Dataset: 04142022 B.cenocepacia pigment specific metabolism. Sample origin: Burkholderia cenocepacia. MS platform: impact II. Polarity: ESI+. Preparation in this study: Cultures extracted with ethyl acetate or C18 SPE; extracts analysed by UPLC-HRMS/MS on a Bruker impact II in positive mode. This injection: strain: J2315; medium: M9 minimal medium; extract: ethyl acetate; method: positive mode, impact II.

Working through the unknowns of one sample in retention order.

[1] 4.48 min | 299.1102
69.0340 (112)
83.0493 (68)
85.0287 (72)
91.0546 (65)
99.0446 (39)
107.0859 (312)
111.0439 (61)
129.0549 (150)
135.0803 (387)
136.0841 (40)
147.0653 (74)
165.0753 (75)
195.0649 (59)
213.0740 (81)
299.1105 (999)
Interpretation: Ion C12H20NaO7+, likely [M+Na]+ of C12H20O7; structure open. Estimated probability 0.81.
Possible structures for C12H20O7 [M+Na]+ (probability): 3R-[3R-(3R-Hydroxybutyryloxy)-butyryloxy)buteric acid, CC(O)CC(=O)OC(C)CC(=O)OC(C)CC(=O)O (0.49) | none of these (0.51)
Annotated peaks: 69.0340 C4H5O+ | 83.0493 C5H7O+ | 85.0287 C4H5O2+ | 91.0546 C7H7+ | 99.0446 C5H7O2+ | 107.0859 C8H11+ | 111.0439 C6H7O2+ | 129.0549 C6H9O3+ | 135.0803 C9H11O+ | 147.0653 C6H11O4+ | 165.0753 C6H13O5+ | 195.0649 C10H11O4+ | 213.0740 C8H14NaO5+ (loss of C4H6O2) | 299.1105 C12H20NaO7+ precursor

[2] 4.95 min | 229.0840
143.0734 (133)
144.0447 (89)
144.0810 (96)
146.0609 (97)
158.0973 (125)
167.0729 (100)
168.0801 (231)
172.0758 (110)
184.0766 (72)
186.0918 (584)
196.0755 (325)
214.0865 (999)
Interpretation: Not annotated.

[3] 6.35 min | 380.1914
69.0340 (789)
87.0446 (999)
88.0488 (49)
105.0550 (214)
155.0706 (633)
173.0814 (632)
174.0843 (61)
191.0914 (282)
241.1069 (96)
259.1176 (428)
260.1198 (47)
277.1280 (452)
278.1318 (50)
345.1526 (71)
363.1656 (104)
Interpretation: Likely CC(O)CC(=O)OC(C)CC(=O)OC(C)CC(=O)OC(C)CC(=O)O (C16H26O9, [M+NH4]+). Likely class: Carboxylic acids and derivatives. Estimated probability 0.77.
Possible structures for C16H26O9 [M+NH4]+ (probability): CC(O)CC(=O)OC(C)CC(=O)OC(C)CC(=O)OC(C)CC(=O)O (0.77) | none of these (0.23)
Annotated peaks: 69.0340 C4H5O+ | 87.0446 C4H7O2+ | 105.0550 C4H9O3+ | 155.0706 C8H11O3+ | 173.0814 C8H13O4+ | 191.0914 C8H15O5+ | 259.1176 C12H19O6+ | 277.1280 C12H21O7+ | 363.1656 C16H27O9+ (loss of NH3)

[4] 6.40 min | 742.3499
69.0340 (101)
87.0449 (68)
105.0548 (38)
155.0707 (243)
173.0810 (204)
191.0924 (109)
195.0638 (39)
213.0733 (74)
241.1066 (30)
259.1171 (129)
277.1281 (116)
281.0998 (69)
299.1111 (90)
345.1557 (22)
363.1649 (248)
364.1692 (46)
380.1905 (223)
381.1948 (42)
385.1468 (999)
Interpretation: Best ion formula, uncertain: C32H56NO18+. Another ion of the same compound would help confirm this. Estimated probability 0.61.
Annotated peaks: 69.0340 C4H5O+ | 87.0449 C4H7O2+ | 155.0707 C8H11O3+ | 173.0810 C8H13O4+ | 191.0924 C8H15O5+ | 259.1171 C12H19O6+ | 277.1281 C12H21O7+ | 363.1649 C16H27O9+ | 380.1905 C16H30NO9+

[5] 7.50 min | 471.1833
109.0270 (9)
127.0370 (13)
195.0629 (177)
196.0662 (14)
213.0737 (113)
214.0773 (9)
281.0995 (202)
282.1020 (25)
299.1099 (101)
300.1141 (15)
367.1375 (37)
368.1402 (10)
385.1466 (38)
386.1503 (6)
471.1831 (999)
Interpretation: Likely CC(O)CC(=O)OC(C)CC(=O)OC(C)CC(=O)OC(C)CC(=O)OC(C)CC(=O)O (C20H32O11, [M+Na]+). Likely class: Carboxylic acids and derivatives. Estimated probability 0.78.
Possible structures for C20H32O11 [M+Na]+ (probability): CC(O)CC(=O)OC(C)CC(=O)OC(C)CC(=O)OC(C)CC(=O)OC(C)CC(=O)O (0.78) | none of these (0.22)
Annotated peaks: 109.0270 C4H6NaO2+ | 127.0370 C4H8NaO3+ | 195.0629 C8H12NaO4+ | 213.0737 C8H14NaO5+ | 281.0995 C12H18NaO6+ | 299.1099 C12H20NaO7+ | 385.1466 C16H26NaO9+ (loss of C4H6O2) | 471.1831 C20H32NaO11+ precursor

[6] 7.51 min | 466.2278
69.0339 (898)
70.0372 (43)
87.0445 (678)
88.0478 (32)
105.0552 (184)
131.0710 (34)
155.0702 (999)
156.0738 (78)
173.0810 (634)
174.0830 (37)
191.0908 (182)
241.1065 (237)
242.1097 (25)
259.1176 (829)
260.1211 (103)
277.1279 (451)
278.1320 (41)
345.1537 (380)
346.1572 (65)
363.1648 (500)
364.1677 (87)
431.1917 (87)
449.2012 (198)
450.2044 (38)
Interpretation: Likely CC(O)CC(=O)OC(C)CC(=O)OC(C)CC(=O)OC(C)CC(=O)OC(C)CC(=O)O (C20H32O11, [M+NH4]+). Likely class: Carboxylic acids and derivatives. Estimated probability 0.71.
Possible structures for C20H32O11 [M+NH4]+ (probability): CC(O)CC(=O)OC(C)CC(=O)OC(C)CC(=O)OC(C)CC(=O)OC(C)CC(=O)O (0.71) | none of these (0.29)
Annotated peaks: 69.0339 C4H5O+ | 87.0445 C4H7O2+ | 105.0552 C4H9O3+ | 155.0702 C8H11O3+ | 173.0810 C8H13O4+ | 191.0908 C8H15O5+ | 241.1065 C12H17O5+ | 259.1176 C12H19O6+ | 277.1279 C12H21O7+ | 345.1537 C16H25O8+ | 363.1648 C16H27O9+ | 431.1917 C20H31O10+ (loss of H2O + NH3) | 449.2012 C20H33O11+ (loss of NH3)

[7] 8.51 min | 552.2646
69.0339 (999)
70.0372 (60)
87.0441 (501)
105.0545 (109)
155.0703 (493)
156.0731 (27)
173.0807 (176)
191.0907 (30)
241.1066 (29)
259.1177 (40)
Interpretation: Likely CC(O)CC(=O)OC(C)CC(=O)OC(C)CC(=O)OC(C)CC(=O)OC(C)CC(=O)OC(C)CC(=O)O (C24H38O13, [M+NH4]+). Likely class: Carboxylic acids and derivatives. Estimated probability 0.79.
Possible structures for C24H38O13 [M+NH4]+ (probability): CC(O)CC(=O)OC(C)CC(=O)OC(C)CC(=O)OC(C)CC(=O)OC(C)CC(=O)OC(C)CC(=O)O (0.79) | none of these (0.21)
Annotated peaks: 69.0339 C4H5O+ | 87.0441 C4H7O2+ | 105.0545 C4H9O3+ | 155.0703 C8H11O3+ | 173.0807 C8H13O4+ | 259.1177 C12H19O6+

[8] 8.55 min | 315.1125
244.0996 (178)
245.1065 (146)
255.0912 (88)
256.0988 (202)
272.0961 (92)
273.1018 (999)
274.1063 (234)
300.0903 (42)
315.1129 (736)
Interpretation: Best ion formula, uncertain: C20H15N2O2+. Estimated probability 0.51.
Annotated peaks: 244.0996 C17H12N2+• | 245.1065 C17H13N2+ (loss of C3H2O2) | 255.0912 C18H11N2+ (loss of C2H4O2) | 256.0988 C18H12N2+• | 273.1018 C18H13N2O+ (loss of C2H2O) | 315.1129 C20H15N2O2+ precursor

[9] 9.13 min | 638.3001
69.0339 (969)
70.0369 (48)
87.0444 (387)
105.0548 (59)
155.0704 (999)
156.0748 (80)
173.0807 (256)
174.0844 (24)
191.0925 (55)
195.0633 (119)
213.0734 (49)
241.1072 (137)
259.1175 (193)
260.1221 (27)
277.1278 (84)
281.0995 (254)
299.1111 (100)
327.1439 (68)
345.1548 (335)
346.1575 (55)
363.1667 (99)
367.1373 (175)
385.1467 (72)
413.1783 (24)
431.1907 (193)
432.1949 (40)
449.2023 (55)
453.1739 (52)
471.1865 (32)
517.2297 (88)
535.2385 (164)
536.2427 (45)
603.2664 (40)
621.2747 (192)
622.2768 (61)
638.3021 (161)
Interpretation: Likely CC(O)CC(=O)OC(C)CC(=O)OC(C)CC(=O)OC(C)CC(=O)OC(C)CC(=O)OC(C)CC(=O)OC(C)CC(=O)O (C28H44O15, [M+NH4]+). Likely class: Carboxylic acids and derivatives. Estimated probability 0.74.
Possible structures for C28H44O15 [M+NH4]+ (probability): CC(O)CC(=O)OC(C)CC(=O)OC(C)CC(=O)OC(C)CC(=O)OC(C)CC(=O)OC(C)CC(=O)OC(C)CC(=O)O (0.74) | none of these (0.26)
Annotated peaks: 69.0339 C4H5O+ | 87.0444 C4H7O2+ | 105.0548 C4H9O3+ | 155.0704 C8H11O3+ | 173.0807 C8H13O4+ | 191.0925 C8H15O5+ | 241.1072 C12H17O5+ | 259.1175 C12H19O6+ | 277.1278 C12H21O7+ | 299.1111 C14H19O7+ | 327.1439 C16H23O7+ | 345.1548 C16H25O8+ | 363.1667 C16H27O9+ | 431.1907 C20H31O10+ | 449.2023 C20H33O11+ | 517.2297 C24H37O12+ | 535.2385 C24H39O13+ | 603.2664 C28H43O14+ (loss of H2O + NH3) | 621.2747 C28H45O15+ (loss of NH3) | 638.3021 C28H48NO15+ precursor

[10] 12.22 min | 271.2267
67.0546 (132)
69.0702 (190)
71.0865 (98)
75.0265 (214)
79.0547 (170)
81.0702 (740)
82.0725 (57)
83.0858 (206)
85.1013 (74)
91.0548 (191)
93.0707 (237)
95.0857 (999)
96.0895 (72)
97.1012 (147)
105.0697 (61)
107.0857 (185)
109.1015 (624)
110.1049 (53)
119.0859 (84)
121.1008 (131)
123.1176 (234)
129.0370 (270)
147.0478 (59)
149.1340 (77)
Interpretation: Ion C16H31O3+, likely [M+H]+ of C16H30O3; structure open. Estimated probability 0.76.
Annotated peaks: 67.0546 C5H7+ | 69.0702 C5H9+ | 71.0865 C5H11+ | 79.0547 C6H7+ | 81.0702 C6H9+ | 83.0858 C6H11+ | 85.1013 C6H13+ | 91.0548 C7H7+ | 93.0707 C7H9+ | 95.0857 C7H11+ | 97.1012 C7H13+ | 105.0697 C8H9+ | 107.0857 C8H11+ | 109.1015 C8H13+ | 119.0859 C9H11+ | 121.1008 C9H13+ | 123.1176 C9H15+

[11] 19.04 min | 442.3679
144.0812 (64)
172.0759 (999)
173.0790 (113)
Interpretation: Best ion formula, uncertain: C29H48NO2+. Estimated probability 0.87.
Annotated peaks: 144.0812 C10H10N+ | 172.0759 C11H10NO+

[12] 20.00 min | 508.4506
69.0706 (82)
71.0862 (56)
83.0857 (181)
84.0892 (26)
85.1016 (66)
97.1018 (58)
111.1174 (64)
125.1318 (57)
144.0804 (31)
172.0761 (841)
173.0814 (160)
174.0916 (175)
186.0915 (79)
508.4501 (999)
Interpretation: Formula candidates: C35H58NO+ 0.85. The first would be C35H57NO as [M+H]+. Assuming C35H58NO+: assigned ions: 186.0915 C12H12NO+, 174.0916 C11H12NO+, 172.0761 C11H10NO+, 125.1318 C9H17+, 111.1174 C8H15+, 97.1018 C7H13+, 85.1016 C6H13+, 83.0857 C6H11+, 71.0862 C5H11+, 69.0706 C5H9+.

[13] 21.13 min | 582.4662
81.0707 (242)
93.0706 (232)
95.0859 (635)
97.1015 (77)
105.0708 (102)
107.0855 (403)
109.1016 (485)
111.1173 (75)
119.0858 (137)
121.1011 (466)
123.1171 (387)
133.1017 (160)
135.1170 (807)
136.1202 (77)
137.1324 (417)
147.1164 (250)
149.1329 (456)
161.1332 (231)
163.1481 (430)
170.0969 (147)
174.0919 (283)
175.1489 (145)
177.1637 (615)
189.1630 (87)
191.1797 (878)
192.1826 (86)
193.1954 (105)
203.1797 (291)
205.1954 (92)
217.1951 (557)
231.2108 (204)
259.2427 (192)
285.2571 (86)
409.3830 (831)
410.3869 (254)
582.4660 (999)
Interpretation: Small ions: 170.0969 C12H12N+, 163.1481 C12H19+, 161.1332 C12H17+, 149.1329 C11H17+, 137.1324 C10H17+, 135.1170 C10H15+, 133.1017 C10H13+, 123.1171 C9H15+, 121.1011 C9H13+, 119.0858 C9H11+, 111.1173 C8H15+, 109.1016 C8H13+, 107.0855 C8H11+, 105.0708 C8H9+, 97.1015 C7H13+, 95.0859 C7H11+, 93.0706 C7H9+, 81.0707 C6H9+. Formula candidates: C41H60NO+ 0.34.

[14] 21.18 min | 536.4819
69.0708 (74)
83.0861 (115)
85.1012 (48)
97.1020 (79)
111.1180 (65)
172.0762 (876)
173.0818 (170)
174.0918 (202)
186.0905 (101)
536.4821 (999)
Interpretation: Small ions: 111.1180 C8H15+, 97.1020 C7H13+, 85.1012 C6H13+, 83.0861 C6H11+, 69.0708 C5H9+.
